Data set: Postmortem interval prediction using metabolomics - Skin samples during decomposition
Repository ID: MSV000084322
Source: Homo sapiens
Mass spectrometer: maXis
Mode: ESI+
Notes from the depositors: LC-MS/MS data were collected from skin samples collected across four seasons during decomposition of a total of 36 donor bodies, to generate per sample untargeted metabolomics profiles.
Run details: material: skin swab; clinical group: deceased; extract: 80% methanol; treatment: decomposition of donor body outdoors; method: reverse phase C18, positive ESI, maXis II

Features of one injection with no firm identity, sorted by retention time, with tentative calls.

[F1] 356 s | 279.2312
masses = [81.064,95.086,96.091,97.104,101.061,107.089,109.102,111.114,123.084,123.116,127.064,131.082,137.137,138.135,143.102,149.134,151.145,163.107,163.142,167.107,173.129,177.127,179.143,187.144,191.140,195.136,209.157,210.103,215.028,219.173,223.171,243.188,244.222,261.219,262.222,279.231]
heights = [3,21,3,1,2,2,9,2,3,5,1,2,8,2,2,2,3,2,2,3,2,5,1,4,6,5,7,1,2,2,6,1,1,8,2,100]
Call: Tentative composition C18H31O2+. This scan alone may not settle the call.
Assigned peaks: 95.086 C7H11+ | 101.061 C5H9O2+ | 109.102 C8H13+ | 123.116 C9H15+ | 149.134 C11H17+ | 167.107 C10H15O2+ | 177.127 C12H17O+ | 179.143 C12H19O+ | 219.173 C15H23O+ (C3H8O lost) | 223.171 C14H23O2+ (C4H8 lost) | 261.219 C18H29O+ (H2O lost) | 279.231 precursor

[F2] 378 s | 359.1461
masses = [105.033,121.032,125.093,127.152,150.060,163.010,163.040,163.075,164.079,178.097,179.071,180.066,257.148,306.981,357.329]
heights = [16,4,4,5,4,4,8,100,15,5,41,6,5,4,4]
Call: Likely formula C20H22O6 ([M+H]+, ion C20H23O6+). This scan alone may not settle the call.
Assigned peaks: 105.033 C7H5O+ | 163.040 C9H7O3+ | 163.075 C10H11O2+ | 179.071 C10H11O3+

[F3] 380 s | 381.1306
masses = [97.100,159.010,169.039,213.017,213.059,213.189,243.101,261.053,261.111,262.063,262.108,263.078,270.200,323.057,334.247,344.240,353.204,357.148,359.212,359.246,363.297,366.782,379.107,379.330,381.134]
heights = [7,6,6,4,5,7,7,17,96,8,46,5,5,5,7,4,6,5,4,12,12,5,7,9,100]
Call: Tentative composition C20H22NaO6+. This scan alone may not settle the call.
Assigned peaks: 97.100 C7H13+ | 381.134 precursor

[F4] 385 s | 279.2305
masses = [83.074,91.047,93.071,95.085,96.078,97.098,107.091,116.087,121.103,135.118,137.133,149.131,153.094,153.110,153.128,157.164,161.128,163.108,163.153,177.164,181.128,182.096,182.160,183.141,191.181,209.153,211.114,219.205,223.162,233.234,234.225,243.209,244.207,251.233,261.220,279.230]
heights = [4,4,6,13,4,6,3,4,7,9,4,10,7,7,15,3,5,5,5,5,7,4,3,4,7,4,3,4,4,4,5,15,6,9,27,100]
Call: The ion is C18H31O2+.

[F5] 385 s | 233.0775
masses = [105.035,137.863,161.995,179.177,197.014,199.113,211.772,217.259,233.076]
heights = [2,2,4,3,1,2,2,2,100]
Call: The ion is C11H14NaO4+. Another ion of the same compound would help confirm this.

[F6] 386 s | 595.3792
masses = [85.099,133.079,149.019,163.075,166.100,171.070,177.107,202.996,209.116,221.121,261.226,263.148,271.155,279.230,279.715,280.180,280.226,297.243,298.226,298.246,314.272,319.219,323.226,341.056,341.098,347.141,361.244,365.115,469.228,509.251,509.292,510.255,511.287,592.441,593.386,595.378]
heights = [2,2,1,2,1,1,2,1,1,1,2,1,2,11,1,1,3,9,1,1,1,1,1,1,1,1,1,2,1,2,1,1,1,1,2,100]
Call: Tentative composition C31H56NaO9+. Another ion of the same compound would help confirm this.

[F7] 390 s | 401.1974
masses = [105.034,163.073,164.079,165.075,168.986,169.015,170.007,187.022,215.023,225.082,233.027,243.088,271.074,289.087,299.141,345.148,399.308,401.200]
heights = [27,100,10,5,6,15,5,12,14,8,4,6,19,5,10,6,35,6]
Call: Tentative composition C23H29O6+. This scan alone may not settle the call. Some main peaks are unassigned, so the spectrum may be mixed.

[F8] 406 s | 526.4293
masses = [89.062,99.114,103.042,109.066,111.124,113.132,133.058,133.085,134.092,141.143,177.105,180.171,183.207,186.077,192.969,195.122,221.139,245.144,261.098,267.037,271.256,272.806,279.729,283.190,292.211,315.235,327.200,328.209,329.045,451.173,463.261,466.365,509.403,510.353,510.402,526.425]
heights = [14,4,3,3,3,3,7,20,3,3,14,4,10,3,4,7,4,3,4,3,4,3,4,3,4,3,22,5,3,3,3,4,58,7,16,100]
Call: Tentative composition C27H60NO8+. This scan alone may not settle the call.
Assigned peaks: 109.066 C7H9O+ | 113.132 C8H17+ | 186.077 C8H12NO4+ | 195.122 C8H19O5+ | 283.190 C16H27O4+ | 327.200 C14H31O8+ | 509.403 C27H57O8+ (NH3 lost) | 510.402 C26H56NO8+ (CH4 lost)

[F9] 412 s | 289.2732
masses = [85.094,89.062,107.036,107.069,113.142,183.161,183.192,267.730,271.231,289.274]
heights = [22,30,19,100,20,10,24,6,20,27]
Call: The ion is C17H37O3+. This scan alone may not settle the call.

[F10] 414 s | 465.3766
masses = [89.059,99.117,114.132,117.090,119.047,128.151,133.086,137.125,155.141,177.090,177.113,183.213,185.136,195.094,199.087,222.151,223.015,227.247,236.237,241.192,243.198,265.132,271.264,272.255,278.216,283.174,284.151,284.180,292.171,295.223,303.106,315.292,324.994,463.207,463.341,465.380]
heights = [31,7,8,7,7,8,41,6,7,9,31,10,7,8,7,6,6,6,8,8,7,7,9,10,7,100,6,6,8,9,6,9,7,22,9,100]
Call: Tentative composition C25H53O7+.
Chance of each structure for C25H52O7 [M+H]+: 0.38 CCCCCCCCCCCCCOCCOCCOCCOCCOCCOCCO | 0.04 CCCCCCCCC(CCCC)OCCOCCOCCOCCOCCOCCO | 0.04 CC(C)CCCCCCCCCCOCCOCCOCCOCCOCCOCCO | 0.03 CCCCCCCC(CCCCC)OCCOCCOCCOCCOCCOCCO | 0.51 something else
Assigned peaks: 99.117 C7H15+ | 117.090 C6H13O2+ | 155.141 C10H19O+ | 177.090 C11H13O2+ | 271.264 C17H35O2+ | 283.174 C12H27O7+ | 315.292 C19H39O3+ | 465.380 precursor

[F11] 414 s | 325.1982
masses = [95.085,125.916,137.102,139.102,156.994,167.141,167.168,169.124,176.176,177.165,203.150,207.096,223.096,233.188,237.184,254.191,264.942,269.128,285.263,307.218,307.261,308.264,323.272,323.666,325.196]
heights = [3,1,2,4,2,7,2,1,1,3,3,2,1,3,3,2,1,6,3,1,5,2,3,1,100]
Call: Tentative composition C16H30NaO5+. Another ion of the same compound would help confirm this.

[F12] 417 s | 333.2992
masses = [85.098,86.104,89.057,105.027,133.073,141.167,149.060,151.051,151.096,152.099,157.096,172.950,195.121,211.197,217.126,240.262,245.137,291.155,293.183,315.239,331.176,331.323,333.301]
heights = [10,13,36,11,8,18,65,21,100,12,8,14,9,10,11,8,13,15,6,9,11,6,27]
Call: [M+H]+ of C19H40O4; a weak lead is 2-[2-(2-tridecoxyethoxy)ethoxy]ethanol, CCCCCCCCCCCCCOCCOCCOCCO or something close to it.

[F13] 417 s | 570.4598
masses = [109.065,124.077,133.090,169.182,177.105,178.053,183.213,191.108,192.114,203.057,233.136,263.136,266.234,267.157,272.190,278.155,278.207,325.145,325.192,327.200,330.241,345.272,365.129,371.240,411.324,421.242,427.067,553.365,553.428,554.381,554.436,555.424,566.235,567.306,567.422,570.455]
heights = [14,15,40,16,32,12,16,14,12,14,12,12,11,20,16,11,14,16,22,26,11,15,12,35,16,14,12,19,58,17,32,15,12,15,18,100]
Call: Tentative composition C29H64NO9+. This scan alone may not settle the call.

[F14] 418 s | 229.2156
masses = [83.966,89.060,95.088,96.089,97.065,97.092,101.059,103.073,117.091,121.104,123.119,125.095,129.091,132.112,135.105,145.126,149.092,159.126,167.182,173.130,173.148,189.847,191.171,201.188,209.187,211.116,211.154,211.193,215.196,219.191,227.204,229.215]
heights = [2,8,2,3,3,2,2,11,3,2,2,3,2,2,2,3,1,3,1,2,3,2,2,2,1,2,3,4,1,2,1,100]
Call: Tentative composition C14H29O2+.

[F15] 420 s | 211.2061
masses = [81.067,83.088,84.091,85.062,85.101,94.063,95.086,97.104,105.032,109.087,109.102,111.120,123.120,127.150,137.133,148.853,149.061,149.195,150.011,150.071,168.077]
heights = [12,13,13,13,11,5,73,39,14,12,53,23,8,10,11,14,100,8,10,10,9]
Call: The ion is C14H27O+. This scan alone may not settle the call. Some main peaks are unassigned, so the spectrum may be mixed.

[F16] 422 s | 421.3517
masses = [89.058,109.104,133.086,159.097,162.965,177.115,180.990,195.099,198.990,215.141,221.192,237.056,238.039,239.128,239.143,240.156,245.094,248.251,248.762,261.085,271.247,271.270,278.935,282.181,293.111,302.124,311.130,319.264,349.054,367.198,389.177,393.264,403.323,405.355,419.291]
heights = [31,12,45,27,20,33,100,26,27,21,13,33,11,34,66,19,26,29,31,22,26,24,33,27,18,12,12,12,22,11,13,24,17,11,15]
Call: Tentative composition C23H49O6+. This scan alone may not settle the call. Some main peaks are unassigned, so the spectrum may be mixed.
